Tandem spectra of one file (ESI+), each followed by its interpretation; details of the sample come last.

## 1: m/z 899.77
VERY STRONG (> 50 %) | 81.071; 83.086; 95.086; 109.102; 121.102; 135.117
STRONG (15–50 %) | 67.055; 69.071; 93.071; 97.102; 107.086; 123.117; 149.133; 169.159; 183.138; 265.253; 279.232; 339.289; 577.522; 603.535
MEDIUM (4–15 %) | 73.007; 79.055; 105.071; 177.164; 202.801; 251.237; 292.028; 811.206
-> By mass alone: 149.133 C11H17+, 123.117 C9H15+, 121.102 C9H13+, 109.102 C8H13+, 107.086 C8H11+, 105.071 C8H9+, 97.102 C7H13+, 95.086 C7H11+, 93.071 C7H9+, 83.086 C6H11+, 81.071 C6H9+, 79.055 C6H7+, 69.071 C5H9+, 67.055 C5H7+. It comes off at 3539 s.

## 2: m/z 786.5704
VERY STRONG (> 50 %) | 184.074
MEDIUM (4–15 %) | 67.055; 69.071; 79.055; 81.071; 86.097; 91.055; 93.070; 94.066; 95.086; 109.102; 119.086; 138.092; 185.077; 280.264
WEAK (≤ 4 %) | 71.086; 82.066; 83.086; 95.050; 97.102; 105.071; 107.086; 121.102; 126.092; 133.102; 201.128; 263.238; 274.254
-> By mass alone: 95.086 C7H11+, 93.070 C7H9+, 86.097 C5H12N+, 81.071 C6H9+, 67.055 C5H7+. It comes off at 3435 s.

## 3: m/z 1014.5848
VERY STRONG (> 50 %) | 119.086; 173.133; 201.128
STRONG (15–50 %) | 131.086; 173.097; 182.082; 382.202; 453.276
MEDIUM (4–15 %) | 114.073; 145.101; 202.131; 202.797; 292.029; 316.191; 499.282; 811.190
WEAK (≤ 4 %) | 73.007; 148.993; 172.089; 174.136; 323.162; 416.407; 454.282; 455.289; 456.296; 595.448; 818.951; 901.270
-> By mass alone: 131.086 C10H11+, 119.086 C9H11+. It comes off at 3479 s.

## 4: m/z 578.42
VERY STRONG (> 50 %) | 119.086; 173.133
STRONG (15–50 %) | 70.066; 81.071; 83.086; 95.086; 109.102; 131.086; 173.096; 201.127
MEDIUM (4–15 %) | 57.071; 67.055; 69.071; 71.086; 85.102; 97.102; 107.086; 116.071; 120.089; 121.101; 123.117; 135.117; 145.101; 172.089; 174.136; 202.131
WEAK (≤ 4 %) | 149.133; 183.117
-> By mass alone: 145.101 C11H13+, 131.086 C10H11+, 123.117 C9H15+, 121.101 C9H13+, 119.086 C9H11+, 116.071 C5H10NO2+, 109.102 C8H13+, 97.102 C7H13+, 95.086 C7H11+, 85.102 C6H13+, 83.086 C6H11+, 81.071 C6H9+, 71.086 C5H11+, 70.066 C4H8N+, 69.071 C5H9+, 67.055 C5H7+, 57.071 C4H9+. It comes off at 3432 s.

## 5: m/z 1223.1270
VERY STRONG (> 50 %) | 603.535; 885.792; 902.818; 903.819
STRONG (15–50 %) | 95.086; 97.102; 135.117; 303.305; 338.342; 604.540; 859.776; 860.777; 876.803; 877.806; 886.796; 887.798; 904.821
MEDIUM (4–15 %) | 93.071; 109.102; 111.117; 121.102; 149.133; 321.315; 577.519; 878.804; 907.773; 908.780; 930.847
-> By mass alone: 149.133 C11H17+, 121.102 C9H13+, 111.117 C8H15+, 109.102 C8H13+, 97.102 C7H13+, 95.086 C7H11+, 93.071 C7H9+. It comes off at 3511 s.

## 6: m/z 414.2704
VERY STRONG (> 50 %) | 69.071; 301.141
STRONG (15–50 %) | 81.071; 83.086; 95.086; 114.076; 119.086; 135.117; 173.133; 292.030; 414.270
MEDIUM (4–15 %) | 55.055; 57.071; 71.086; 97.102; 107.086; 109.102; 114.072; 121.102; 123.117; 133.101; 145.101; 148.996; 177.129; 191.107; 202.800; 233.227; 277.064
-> By mass alone: 145.101 C11H13+, 133.101 C10H13+, 123.117 C9H15+, 121.102 C9H13+, 119.086 C9H11+, 109.102 C8H13+, 107.086 C8H11+, 97.102 C7H13+, 95.086 C7H11+, 83.086 C6H11+, 81.071 C6H9+, 71.086 C5H11+, 69.071 C5H9+, 57.071 C4H9+, 55.055 C4H7+. It comes off at 3399 s.

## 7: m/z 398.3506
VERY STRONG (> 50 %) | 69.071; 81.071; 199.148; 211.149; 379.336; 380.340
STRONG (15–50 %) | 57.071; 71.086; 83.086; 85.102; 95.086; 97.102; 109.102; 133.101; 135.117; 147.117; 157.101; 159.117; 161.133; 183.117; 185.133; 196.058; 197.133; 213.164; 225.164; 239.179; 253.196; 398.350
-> By mass alone: 161.133 C12H17+, 159.117 C12H15+, 157.101 C12H13+, 147.117 C11H15+, 133.101 C10H13+, 109.102 C8H13+, 97.102 C7H13+, 95.086 C7H11+, 85.102 C6H13+, 83.086 C6H11+, 81.071 C6H9+, 71.086 C5H11+, 69.071 C5H9+, 57.071 C4H9+. It comes off at 3472 s.

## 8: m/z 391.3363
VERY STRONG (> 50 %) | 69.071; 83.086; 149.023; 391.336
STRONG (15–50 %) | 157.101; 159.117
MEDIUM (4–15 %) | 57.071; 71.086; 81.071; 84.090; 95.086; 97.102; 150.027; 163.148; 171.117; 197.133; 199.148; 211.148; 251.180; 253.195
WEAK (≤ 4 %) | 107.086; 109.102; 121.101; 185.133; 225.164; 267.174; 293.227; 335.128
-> By mass alone: 171.117 C13H15+, 163.148 C12H19+, 159.117 C12H15+, 157.101 C12H13+, 97.102 C7H13+, 83.086 C6H11+, 81.071 C6H9+, 71.086 C5H11+, 69.071 C5H9+, 57.071 C4H9+. It comes off at 3471 s.

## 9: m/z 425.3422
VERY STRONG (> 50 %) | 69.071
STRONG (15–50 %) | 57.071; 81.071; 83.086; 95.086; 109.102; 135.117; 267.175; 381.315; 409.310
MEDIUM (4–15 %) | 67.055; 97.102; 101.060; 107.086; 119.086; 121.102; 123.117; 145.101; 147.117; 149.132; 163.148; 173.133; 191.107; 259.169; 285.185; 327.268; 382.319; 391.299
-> By mass alone: 163.148 C12H19+, 149.132 C11H17+, 147.117 C11H15+, 145.101 C11H13+, 123.117 C9H15+, 121.102 C9H13+, 119.086 C9H11+, 109.102 C8H13+, 107.086 C8H11+, 101.060 C5H9O2+, 97.102 C7H13+, 95.086 C7H11+, 83.086 C6H11+, 81.071 C6H9+, 69.071 C5H9+, 67.055 C5H7+, 57.071 C4H9+. It comes off at 3410 s.

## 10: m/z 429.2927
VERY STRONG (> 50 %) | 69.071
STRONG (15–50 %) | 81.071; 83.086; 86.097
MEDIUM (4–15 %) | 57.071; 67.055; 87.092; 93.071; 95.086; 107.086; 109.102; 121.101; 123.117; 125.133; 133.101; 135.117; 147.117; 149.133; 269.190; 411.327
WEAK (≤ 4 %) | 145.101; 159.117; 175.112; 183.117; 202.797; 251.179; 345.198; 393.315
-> By mass alone: 149.133 C11H17+, 147.117 C11H15+, 133.101 C10H13+, 125.133 C9H17+, 123.117 C9H15+, 121.101 C9H13+, 109.102 C8H13+, 107.086 C8H11+, 95.086 C7H11+, 93.071 C7H9+, 87.092 C4H11N2+, 86.097 C5H12N+, 83.086 C6H11+, 81.071 C6H9+, 69.071 C5H9+, 67.055 C5H7+, 57.071 C4H9+. It comes off at 3466 s.

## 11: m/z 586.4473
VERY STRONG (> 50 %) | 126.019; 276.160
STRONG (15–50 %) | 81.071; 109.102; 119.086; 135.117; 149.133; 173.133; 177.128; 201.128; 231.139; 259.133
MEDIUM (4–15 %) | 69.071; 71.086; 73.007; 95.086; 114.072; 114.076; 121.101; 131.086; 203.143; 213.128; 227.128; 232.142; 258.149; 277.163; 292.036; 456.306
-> By mass alone: 149.133 C11H17+, 131.086 C10H11+, 126.019 C5H4NO3+, 121.101 C9H13+, 119.086 C9H11+, 109.102 C8H13+, 95.086 C7H11+, 81.071 C6H9+, 71.086 C5H11+, 69.071 C5H9+. It comes off at 3465 s.

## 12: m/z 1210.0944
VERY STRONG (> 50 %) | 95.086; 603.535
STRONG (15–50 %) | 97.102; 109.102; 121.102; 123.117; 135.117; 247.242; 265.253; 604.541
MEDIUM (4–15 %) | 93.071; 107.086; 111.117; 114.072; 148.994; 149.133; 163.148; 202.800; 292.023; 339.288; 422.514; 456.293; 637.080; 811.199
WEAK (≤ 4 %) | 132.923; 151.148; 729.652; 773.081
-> By mass alone: 163.148 C12H19+, 149.133 C11H17+, 123.117 C9H15+, 121.102 C9H13+, 111.117 C8H15+, 109.102 C8H13+, 107.086 C8H11+, 97.102 C7H13+, 95.086 C7H11+, 93.071 C7H9+. It comes off at 3423 s.

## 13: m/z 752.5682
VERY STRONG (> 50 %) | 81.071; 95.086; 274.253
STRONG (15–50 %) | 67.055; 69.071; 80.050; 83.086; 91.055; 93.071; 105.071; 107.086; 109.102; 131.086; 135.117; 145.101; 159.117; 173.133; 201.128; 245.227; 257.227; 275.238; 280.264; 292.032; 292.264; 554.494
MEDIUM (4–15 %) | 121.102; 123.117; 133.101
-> By mass alone: 159.117 C12H15+, 145.101 C11H13+, 133.101 C10H13+, 131.086 C10H11+, 123.117 C9H15+, 121.102 C9H13+, 109.102 C8H13+, 107.086 C8H11+, 105.071 C8H9+, 95.086 C7H11+, 93.071 C7H9+, 91.055 C7H7+, 83.086 C6H11+, 81.071 C6H9+, 80.050 C5H6N+, 69.071 C5H9+, 67.055 C5H7+. It comes off at 3487 s.

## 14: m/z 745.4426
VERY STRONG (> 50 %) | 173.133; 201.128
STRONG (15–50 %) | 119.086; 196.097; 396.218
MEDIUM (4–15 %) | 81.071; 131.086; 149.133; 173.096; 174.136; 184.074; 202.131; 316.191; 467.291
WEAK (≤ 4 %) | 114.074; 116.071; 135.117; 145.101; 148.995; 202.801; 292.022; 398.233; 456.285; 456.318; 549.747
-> By mass alone: 149.133 C11H17+, 131.086 C10H11+, 119.086 C9H11+, 81.071 C6H9+. It comes off at 3429 s.

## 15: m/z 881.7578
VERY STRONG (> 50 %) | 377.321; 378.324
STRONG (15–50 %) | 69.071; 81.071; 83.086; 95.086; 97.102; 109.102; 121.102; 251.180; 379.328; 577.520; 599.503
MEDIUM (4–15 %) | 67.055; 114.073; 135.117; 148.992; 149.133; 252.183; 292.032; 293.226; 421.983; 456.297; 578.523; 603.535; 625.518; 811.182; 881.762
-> By mass alone: 149.133 C11H17+, 121.102 C9H13+, 109.102 C8H13+, 97.102 C7H13+, 95.086 C7H11+, 83.086 C6H11+, 81.071 C6H9+, 69.071 C5H9+, 67.055 C5H7+. It comes off at 3464 s.

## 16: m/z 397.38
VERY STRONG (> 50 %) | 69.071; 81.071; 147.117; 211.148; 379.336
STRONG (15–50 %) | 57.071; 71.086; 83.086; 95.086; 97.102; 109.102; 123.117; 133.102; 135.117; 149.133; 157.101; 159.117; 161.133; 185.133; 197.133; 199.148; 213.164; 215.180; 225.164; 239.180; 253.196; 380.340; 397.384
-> By mass alone: 161.133 C12H17+, 159.117 C12H15+, 157.101 C12H13+, 149.133 C11H17+, 147.117 C11H15+, 133.102 C10H13+, 123.117 C9H15+, 109.102 C8H13+, 97.102 C7H13+, 95.086 C7H11+, 83.086 C6H11+, 81.071 C6H9+, 71.086 C5H11+, 69.071 C5H9+, 57.071 C4H9+. It comes off at 3466 s.

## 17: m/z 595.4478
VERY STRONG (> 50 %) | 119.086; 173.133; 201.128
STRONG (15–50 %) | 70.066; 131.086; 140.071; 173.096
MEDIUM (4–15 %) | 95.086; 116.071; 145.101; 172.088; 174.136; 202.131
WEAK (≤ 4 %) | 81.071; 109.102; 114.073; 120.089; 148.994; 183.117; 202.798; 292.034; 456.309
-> By mass alone: 145.101 C11H13+, 131.086 C10H11+, 119.086 C9H11+, 116.071 C5H10NO2+, 95.086 C7H11+, 70.066 C4H8N+. It comes off at 3436 s.

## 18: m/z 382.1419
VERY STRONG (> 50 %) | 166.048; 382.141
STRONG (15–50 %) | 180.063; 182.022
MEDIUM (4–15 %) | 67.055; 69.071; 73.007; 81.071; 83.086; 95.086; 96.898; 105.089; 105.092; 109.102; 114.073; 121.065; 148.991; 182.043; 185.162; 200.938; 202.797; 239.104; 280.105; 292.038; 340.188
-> By mass alone: 121.065 C8H9O+, 109.102 C8H13+, 95.086 C7H11+, 83.086 C6H11+, 81.071 C6H9+, 69.071 C5H9+, 67.055 C5H7+. It comes off at 3408 s.

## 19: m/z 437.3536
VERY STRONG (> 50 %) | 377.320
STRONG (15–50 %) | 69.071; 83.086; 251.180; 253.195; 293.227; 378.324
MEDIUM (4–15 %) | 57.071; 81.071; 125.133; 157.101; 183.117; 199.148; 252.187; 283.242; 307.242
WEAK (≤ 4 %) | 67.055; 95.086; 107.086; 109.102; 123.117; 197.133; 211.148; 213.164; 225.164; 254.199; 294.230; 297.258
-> By mass alone: 125.133 C9H17+, 83.086 C6H11+, 81.071 C6H9+, 69.071 C5H9+, 57.071 C4H9+. It comes off at 3471 s.

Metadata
Sample origin: Aspergillus aculeatus
Instrument: Q Exactive
Study: FAC-MS A terreus
Keywords: FAC-MS
Repository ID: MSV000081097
